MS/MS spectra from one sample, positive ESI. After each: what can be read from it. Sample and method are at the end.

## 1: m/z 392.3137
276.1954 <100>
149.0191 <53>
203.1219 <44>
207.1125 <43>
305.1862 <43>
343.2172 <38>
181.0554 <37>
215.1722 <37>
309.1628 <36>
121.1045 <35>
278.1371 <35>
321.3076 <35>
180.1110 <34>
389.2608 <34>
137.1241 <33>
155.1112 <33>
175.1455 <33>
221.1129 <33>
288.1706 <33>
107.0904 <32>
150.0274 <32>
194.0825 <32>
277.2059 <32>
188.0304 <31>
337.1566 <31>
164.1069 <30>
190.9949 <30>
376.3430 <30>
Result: Ion formula probably C24H42NO3+. Much of the strong signal is not assigned to this ion. Elutes at 443 s.

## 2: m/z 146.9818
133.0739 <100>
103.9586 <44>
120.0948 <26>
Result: Ion formula probably C2H5NaO4P+. Much of the strong signal is not assigned to this ion. Elutes at 470 s.

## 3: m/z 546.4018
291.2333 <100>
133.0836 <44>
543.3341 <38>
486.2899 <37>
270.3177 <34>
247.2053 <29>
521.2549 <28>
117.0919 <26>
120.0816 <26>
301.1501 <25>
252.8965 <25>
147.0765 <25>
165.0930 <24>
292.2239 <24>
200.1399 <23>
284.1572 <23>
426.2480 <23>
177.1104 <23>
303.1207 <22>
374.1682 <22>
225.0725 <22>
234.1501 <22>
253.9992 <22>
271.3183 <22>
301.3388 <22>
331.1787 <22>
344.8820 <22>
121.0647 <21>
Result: Ion formula probably C29H56NO8+. Elutes at 428 s.

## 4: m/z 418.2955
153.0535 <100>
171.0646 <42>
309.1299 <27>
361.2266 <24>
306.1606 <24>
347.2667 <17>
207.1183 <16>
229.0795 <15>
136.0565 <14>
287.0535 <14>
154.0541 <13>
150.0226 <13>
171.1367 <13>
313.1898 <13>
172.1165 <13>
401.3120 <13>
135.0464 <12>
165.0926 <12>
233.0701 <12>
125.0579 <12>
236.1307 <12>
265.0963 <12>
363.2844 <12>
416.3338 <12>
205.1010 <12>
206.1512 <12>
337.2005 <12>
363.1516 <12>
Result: Ion formula probably C25H40NO4+. Much of the strong signal is not assigned to this ion. Elutes at 489 s.

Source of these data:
Organisms in the study include: Acropora, Porites
Acquired on: maXis
Study design: Coral holobionts on remote reef islands were sampled along transects across the interface with competing algae or other corals. Samples A to E run from coral, through the interaction zone, into the competitor. The study tests how self versus non-self interactions change the coral metabolome.
Run details: material: coral or algae tissue disc; transect sample: D; extract: 70% methanol; setting: Malden island; method: maXis qTOF positive mode
Dataset: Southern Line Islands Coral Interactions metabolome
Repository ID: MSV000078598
